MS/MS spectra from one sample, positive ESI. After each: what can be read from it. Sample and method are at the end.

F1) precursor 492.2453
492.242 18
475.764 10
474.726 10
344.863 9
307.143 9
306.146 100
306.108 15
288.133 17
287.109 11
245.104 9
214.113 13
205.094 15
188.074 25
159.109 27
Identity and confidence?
Tentative composition C23H34N5O7+. It comes off at 2.6 min.
Candidates for C23H33N5O7 [M+H]+, with the chance of each: CC(C)C(NC(=O)C(N)CO)C(=O)NC(CCO)C(=O)NC(Cc1c[nH]c2ccccc12)C(=O)O (in silico), p=11% | other, p=89%
Annotated peaks: 205.094 C6H13N4O4+ | 245.104 C12H13N4O2+ | 287.109 C20H15O2+ | 288.133 C15H18N3O3+ | 306.108 C14H16N3O5+ | 306.146 C15H20N3O4+ | 492.242 C23H34N5O7+ (precursor)

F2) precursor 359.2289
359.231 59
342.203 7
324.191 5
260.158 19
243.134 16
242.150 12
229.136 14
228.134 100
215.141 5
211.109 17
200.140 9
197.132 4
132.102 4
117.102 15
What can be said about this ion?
Tentative composition C16H31N4O5+. It comes off at 2.2 min.
Candidates for C16H30N4O5 [M+H]+, with the chance of each: Val-Gln-Ile, CCC(C)C(NC(=O)C(CCC(N)=O)NC(=O)C(N)C(C)C)C(=O)O, p=15% | Val-Gln-Leu, CC(C)CC(NC(=O)C(CCC(N)=O)NC(=O)C(N)C(C)C)C(=O)O, p=12% | other, p=73%
Annotated peaks: 117.102 C5H13N2O+ | 132.102 C6H14NO2+ | 200.140 C9H18N3O2+ | 211.109 C10H15N2O3+ | 228.134 C10H18N3O3+ | 242.150 C11H20N3O3+ | 243.134 C11H19N2O4+ | 324.191 C16H26N3O4+ (loss of H2O + NH3) | 342.203 C16H28N3O5+ (loss of NH3) | 359.231 C16H31N4O5+ (precursor)

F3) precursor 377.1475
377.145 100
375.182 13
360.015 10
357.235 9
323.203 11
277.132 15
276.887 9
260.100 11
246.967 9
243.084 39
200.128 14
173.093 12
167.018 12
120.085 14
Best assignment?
Composition C17H21N4O6+; not identified further. This scan alone may not settle the call. It comes off at 2.3 min.

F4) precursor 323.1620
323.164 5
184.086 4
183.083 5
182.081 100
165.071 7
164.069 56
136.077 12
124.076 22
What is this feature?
Tentative composition C16H23N2O5+. This scan alone may not settle the call. It comes off at 2.6 min.
Annotated peaks: 124.076 C7H10NO+ | 164.069 C9H10NO2+ | 182.081 C9H12NO3+ | 323.164 C16H23N2O5+ (precursor)

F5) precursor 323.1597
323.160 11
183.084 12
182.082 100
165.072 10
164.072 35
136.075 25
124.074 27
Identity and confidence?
Tentative composition C16H23N2O5+. This scan alone may not settle the call. It comes off at 2.6 min.
Annotated peaks: 136.075 C8H10NO+ | 182.082 C9H12NO3+ | 323.160 C16H23N2O5+ (precursor)

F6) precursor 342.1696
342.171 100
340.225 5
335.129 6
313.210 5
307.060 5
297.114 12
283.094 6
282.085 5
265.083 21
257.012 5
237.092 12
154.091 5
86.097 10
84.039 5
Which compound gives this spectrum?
Tentative composition C20H24NO4+. It comes off at 2.4 min.

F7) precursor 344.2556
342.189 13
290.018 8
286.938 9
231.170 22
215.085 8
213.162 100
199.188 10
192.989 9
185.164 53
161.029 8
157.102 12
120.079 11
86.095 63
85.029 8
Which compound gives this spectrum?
Composition C17H34N3O4+; not identified further. This scan alone may not settle the call. It comes off at 2.7 min.

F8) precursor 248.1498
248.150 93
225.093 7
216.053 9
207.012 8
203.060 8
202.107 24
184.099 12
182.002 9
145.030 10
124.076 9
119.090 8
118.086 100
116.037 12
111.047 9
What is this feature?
Likely formula C11H21NO5 ([M+H]+, ion C11H22NO5+). It comes off at 2.4 min.
Annotated peaks: 118.086 C5H12NO2+ | 124.076 C7H10NO+ | 202.107 C9H16NO4+ (loss of C2H6O) | 248.150 C11H22NO5+ (precursor)

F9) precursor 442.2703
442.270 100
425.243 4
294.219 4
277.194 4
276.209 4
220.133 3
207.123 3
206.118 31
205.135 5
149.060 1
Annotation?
Likely formula C25H35N3O4 ([M+H]+, ion C25H36N3O4+). It comes off at 2.6 min.
Candidates for C25H35N3O4 [M+H]+, with the chance of each: NCCCCN(CCCNC(=O)CCc1ccc(O)cc1)C(=O)CCc1ccc(O)cc1 (in silico), p=11% | O=C(CCc1ccc(O)cc1)NCCCCNCCCNC(=O)CCc1ccc(O)cc1 (in silico), p=5% | other, p=84%
Annotated peaks: 149.060 C9H9O2+ | 205.135 C12H17N2O+ | 206.118 C12H16NO2+ | 220.133 C13H18NO2+ | 277.194 C21H25+ | 294.219 C16H28N3O2+ | 425.243 C25H33N2O4+ (loss of NH3) | 442.270 C25H36N3O4+ (precursor)

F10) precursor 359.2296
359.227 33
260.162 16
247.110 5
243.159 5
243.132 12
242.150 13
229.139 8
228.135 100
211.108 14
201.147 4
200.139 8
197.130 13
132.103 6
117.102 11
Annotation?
Tentative composition C16H31N4O5+. It comes off at 2.2 min.
Candidates for C16H30N4O5 [M+H]+, with the chance of each: Val-Gln-Ile, CCC(C)C(NC(=O)C(CCC(N)=O)NC(=O)C(N)C(C)C)C(=O)O, p=21% | Val-Gln-Leu, CC(C)CC(NC(=O)C(CCC(N)=O)NC(=O)C(N)C(C)C)C(=O)O, p=17% | Gln-Val-Ile, CCC(C)C(NC(=O)C(NC(=O)C(N)CCC(N)=O)C(C)C)C(=O)O, p=4% | other, p=58%
Annotated peaks: 117.102 C5H13N2O+ | 132.103 C6H14NO2+ | 197.130 C10H17N2O2+ | 200.139 C9H18N3O2+ | 211.108 C10H15N2O3+ | 228.135 C10H18N3O3+ | 242.150 C11H20N3O3+ | 260.162 C11H22N3O4+ (loss of C5H9NO) | 359.227 C16H31N4O5+ (precursor)

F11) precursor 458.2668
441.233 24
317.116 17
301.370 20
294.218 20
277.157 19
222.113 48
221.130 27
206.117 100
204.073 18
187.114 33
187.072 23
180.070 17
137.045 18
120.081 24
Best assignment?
Small ions: 120.081 C8H10N+. It comes off at 2.4 min.

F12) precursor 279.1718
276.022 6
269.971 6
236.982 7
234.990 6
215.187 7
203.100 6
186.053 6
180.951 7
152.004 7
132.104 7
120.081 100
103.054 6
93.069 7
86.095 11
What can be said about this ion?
Likely formula C15H22N2O3 ([M+H]+, ion C15H23N2O3+). It comes off at 2.3 min.
Annotated peaks: 86.095 C5H12N+ | 93.069 C7H9+ | 103.054 C8H7+ | 120.081 C8H10N+

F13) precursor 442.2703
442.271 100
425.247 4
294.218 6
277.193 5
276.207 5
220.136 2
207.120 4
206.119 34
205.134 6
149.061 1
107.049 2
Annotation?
Likely formula C25H35N3O4 ([M+H]+, ion C25H36N3O4+). It comes off at 2.6 min.
Candidates for C25H35N3O4 [M+H]+, with the chance of each: NCCCCN(CCCNC(=O)CCc1ccc(O)cc1)C(=O)CCc1ccc(O)cc1 (in silico), p=11% | O=C(CCc1ccc(O)cc1)NCCCCNCCCNC(=O)CCc1ccc(O)cc1 (in silico), p=5% | other, p=84%
Annotated peaks: 107.049 C7H7O+ | 149.061 C9H9O2+ | 205.134 C12H17N2O+ | 206.119 C12H16NO2+ | 276.207 C16H26N3O+ | 294.218 C16H28N3O2+ | 425.247 C25H33N2O4+ (loss of NH3) | 442.271 C25H36N3O4+ (precursor)

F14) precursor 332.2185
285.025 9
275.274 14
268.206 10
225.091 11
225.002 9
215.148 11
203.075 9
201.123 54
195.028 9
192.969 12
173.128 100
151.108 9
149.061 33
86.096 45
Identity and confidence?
Tentative composition C15H30N3O5+. It comes off at 2.5 min.
Candidates for C15H29N3O5 [M+H]+, with the chance of each: Ser-Leu-Leu, CC(C)CC(NC(=O)C(CC(C)C)NC(=O)C(N)CO)C(=O)O, p=21% | Ser-Ile-Ile, CCC(C)C(NC(=O)C(NC(=O)C(N)CO)C(C)CC)C(=O)O, p=10% | Thr-Val-Leu, CC(C)CC(NC(=O)C(NC(=O)C(N)C(C)O)C(C)C)C(=O)O, p=10% | Ser-Ile-Leu, CCC(C)C(NC(=O)C(N)CO)C(=O)NC(CC(C)C)C(=O)O, p=7% | Ser-Leu-Ile, CCC(C)C(NC(=O)C(CC(C)C)NC(=O)C(N)CO)C(=O)O, p=5% | other, p=47%
Annotated peaks: 86.096 C5H12N+ | 149.061 C9H9O2+ | 151.108 C5H15N2O3+ | 173.128 C8H17N2O2+ | 201.123 C9H17N2O3+

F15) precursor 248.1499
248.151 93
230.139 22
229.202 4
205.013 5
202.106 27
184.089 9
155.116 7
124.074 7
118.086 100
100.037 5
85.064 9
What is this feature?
Likely formula C11H21NO5 ([M+H]+, ion C11H22NO5+). It comes off at 2.4 min.
Annotated peaks: 85.064 C5H9O+ | 118.086 C5H12NO2+ | 202.106 C9H16NO4+ (loss of C2H6O) | 230.139 C11H20NO4+ (loss of H2O) | 248.151 C11H22NO5+ (precursor)

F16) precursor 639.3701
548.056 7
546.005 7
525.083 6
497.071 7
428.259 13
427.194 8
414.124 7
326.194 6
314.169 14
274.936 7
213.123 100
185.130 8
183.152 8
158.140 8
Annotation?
No annotation. It comes off at 2.5 min.

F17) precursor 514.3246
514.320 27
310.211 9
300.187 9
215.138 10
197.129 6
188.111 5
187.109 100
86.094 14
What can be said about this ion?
Likely formula C24H43N5O7 ([M+H]+, ion C24H44N5O7+). It comes off at 2.7 min.
Annotated peaks: 197.129 C10H17N2O2+ | 215.138 C10H19N2O3+ | 300.187 C9H26N5O6+ | 514.320 C24H44N5O7+ (precursor)

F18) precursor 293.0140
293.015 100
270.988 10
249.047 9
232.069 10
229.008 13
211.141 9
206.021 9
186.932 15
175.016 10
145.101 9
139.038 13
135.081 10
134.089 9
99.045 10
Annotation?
Tentative composition C9H10N4NaO2S2+. This scan alone may not settle the call. It comes off at 2.2 min.

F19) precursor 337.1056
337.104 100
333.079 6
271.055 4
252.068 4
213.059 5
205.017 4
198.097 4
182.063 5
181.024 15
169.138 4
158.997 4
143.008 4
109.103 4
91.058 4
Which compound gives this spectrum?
Tentative composition C18H18NaO5+. This ion alone may not settle the call. It comes off at 2.7 min.

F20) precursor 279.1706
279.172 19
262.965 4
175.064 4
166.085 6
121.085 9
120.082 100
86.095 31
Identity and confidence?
Likely formula C15H22N2O3 ([M+H]+, ion C15H23N2O3+). Class: Carboxylic acids and derivatives. This scan alone may not settle the call. It comes off at 2.5 min.
Candidates for C15H22N2O3 [M+H]+, with the chance of each: H-Leu-Phe-OH, CC(C)CC(N)C(=O)NC(Cc1ccccc1)C(=O)O, p=19% | H-Ile-Phe, CCC(C)C(N)C(=O)NC(Cc1ccccc1)C(=O)O, p=5% | other, p=76%
Annotated peaks: 120.082 C8H10N+ | 166.085 C9H12NO2+ | 279.172 C15H23N2O3+ (precursor)

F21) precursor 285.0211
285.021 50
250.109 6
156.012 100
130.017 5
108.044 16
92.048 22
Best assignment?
[M+H]+ of C10H9ClN4O2S; best candidate, uncertain: Sulfachloropyridazine, Nc1ccc(S(=O)(=O)Nc2ccc(Cl)nn2)cc1. This scan alone may not settle the call. It comes off at 2.5 min.
Candidates for C10H9ClN4O2S [M+H]+, with the chance of each: Sulfachloropyridazine, Nc1ccc(S(=O)(=O)Nc2ccc(Cl)nn2)cc1, p=52% | Sulfaclozine, Nc1ccc(S(=O)(=O)Nc2cncc(Cl)n2)cc1, p=34% | sulfachlorpyrazine, Nc1ccc(S(=O)(=O)Nc2cnc(Cl)cn2)cc1, p=3% | other, p=11%
Annotated peaks: 108.044 C6H6NO+ | 130.017 C4H5ClN3+ | 156.012 C6H6NO2S+ | 285.021 C10H10ClN4O2S+ (precursor)

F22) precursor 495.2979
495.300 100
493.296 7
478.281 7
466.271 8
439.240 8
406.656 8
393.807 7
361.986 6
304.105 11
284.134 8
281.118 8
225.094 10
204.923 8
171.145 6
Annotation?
Tentative composition C28H39N4O4+. This scan alone may not settle the call. It comes off at 2.4 min.

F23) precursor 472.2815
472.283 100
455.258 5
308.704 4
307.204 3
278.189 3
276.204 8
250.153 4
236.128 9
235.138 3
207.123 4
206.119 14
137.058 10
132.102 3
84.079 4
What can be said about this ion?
Tentative composition C26H38N3O5+. This scan alone may not settle the call. It comes off at 2.7 min.
Annotated peaks: 132.102 C6H14NO2+ | 206.119 C12H16NO2+ | 236.128 C13H18NO3+ | 278.189 C20H24N+ | 455.258 C26H35N2O5+ (loss of NH3) | 472.283 C26H38N3O5+ (precursor)

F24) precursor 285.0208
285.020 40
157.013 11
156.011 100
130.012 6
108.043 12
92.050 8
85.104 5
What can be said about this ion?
[M+H]+ of C10H9ClN4O2S; best candidate, uncertain: Sulfachloropyridazine, Nc1ccc(S(=O)(=O)Nc2ccc(Cl)nn2)cc1. Class: Benzene and substituted derivatives. This scan alone may not settle the call. It comes off at 2.5 min.
Candidates for C10H9ClN4O2S [M+H]+, with the chance of each: Sulfachloropyridazine, Nc1ccc(S(=O)(=O)Nc2ccc(Cl)nn2)cc1, p=52% | Sulfaclozine, Nc1ccc(S(=O)(=O)Nc2cncc(Cl)n2)cc1, p=34% | other, p=14%
Annotated peaks: 92.050 C6H6N+ | 156.011 C6H6NO2S+ | 285.020 C10H10ClN4O2S+ (precursor)

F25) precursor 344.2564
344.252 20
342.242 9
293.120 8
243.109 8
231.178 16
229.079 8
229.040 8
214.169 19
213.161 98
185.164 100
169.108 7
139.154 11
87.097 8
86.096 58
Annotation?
Tentative composition C17H34N3O4+. It comes off at 2.7 min.
Candidates for C17H33N3O4 [M+H]+, with the chance of each: Ile-Val-Ile, CCC(C)C(N)C(=O)NC(C(=O)NC(C(=O)O)C(C)CC)C(C)C, p=15% | Leu-Val-Ile, CCC(C)C(NC(=O)C(NC(=O)C(N)CC(C)C)C(C)C)C(=O)O, p=6% | Leu-Val-Leu, CC(C)CC(N)C(=O)NC(C(=O)NC(CC(C)C)C(=O)O)C(C)C, p=5% | Val-Ile-Ile, CCC(C)C(NC(=O)C(NC(=O)C(N)C(C)C)C(C)CC)C(=O)O, p=4% | other, p=70%
Annotated peaks: 86.096 C5H12N+ | 185.164 C10H21N2O+ | 213.161 C11H21N2O2+ | 344.252 C17H34N3O4+ (precursor)

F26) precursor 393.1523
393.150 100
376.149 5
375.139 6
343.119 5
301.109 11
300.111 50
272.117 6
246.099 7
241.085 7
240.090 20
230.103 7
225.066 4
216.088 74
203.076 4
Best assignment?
[M+H]+ of C16H20N6O6; best candidate, uncertain: COC(=O)NC(C(=O)OC)C(O)Cc1c(C)nc2n(C)c3nc[nH]c3c(=O)n12. It comes off at 2.3 min.
Candidates for C16H20N6O6 [M+H]+, with the chance of each: COC(=O)NC(C(=O)OC)C(O)Cc1c(C)nc2n(C)c3nc[nH]c3c(=O)n12, p=63% | COC(=O)NC(CC(O)c1c(C)nc2n(C)c3nc[nH]c3c(=O)n12)C(=O)OC (in silico), p=3% | other, p=34%
Annotated peaks: 203.076 C6H11N4O4+ | 225.066 C13H9N2O2+ | 300.111 C14H14N5O3+ (loss of C2H7NO3) | 375.139 C16H19N6O5+ (loss of H2O) | 393.150 C16H21N6O6+ (precursor)

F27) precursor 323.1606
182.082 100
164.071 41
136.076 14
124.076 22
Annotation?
Tentative composition C16H23N2O5+. It comes off at 2.6 min.
Annotated peaks: 124.076 C7H10NO+ | 136.076 C8H10NO+ | 164.071 C9H10NO2+ | 182.082 C9H12NO3+

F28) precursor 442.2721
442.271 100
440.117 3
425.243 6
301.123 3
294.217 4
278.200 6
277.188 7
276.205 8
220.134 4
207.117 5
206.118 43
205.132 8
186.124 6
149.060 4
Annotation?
Tentative composition C25H36N3O4+. It comes off at 2.6 min.
Annotated peaks: 149.060 C9H9O2+ | 186.124 C8H16N3O2+ | 206.118 C12H16NO2+ | 207.117 C16H15+ | 220.134 C13H18NO2+ | 294.217 C16H28N3O2+ | 425.243 C25H33N2O4+ (loss of NH3) | 442.271 C25H36N3O4+ (precursor)

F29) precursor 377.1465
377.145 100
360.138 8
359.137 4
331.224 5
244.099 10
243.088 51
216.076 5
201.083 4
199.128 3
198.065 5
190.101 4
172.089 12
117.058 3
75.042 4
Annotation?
[M+H]+ of C17H20N4O6; best candidate, uncertain: Riboflavin, Cc1cc2nc3c(=O)[nH]c(=O)nc-3n(CC(O)C(O)C(O)CO)c2cc1C. It comes off at 2.3 min.
Candidates for C17H20N4O6 [M+H]+, with the chance of each: Riboflavin, Cc1cc2nc3c(=O)[nH]c(=O)nc-3n(CC(O)C(O)C(O)CO)c2cc1C, p=66% | Cc1cc2nc(-c3nnco3)c(=O)n(CC(O)C(O)C(O)CO)c2cc1C, p=11% | Cc1cc2nc3[nH]c(=O)n(CC(O)C(O)C(O)CO)c(=O)c3nc2cc1C, p=8% | Cc1cccc2c1nc1c(=O)n(C)c(=O)nc-1n2CC(O)C(O)C(O)CO, p=4% | other, p=11%
Annotated peaks: 198.065 C11H8N3O+ | 216.076 C11H10N3O2+ | 359.137 C17H19N4O5+ (loss of H2O) | 377.145 C17H21N4O6+ (precursor)

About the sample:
Sample origin: Homo sapiens
Instrument: impact
Preparation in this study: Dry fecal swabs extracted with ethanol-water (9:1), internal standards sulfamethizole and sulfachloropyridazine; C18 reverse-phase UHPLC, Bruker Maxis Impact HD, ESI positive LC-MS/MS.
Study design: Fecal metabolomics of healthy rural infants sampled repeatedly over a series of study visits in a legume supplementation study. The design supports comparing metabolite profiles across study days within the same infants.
Sample metadata: clinical group: healthy; material: feces; extract: ethanol-water (9:1); time: day 18; method: C18 reverse phase, ESI positive, Maxis Impact HD
Title: Malawi Legume Study
Repository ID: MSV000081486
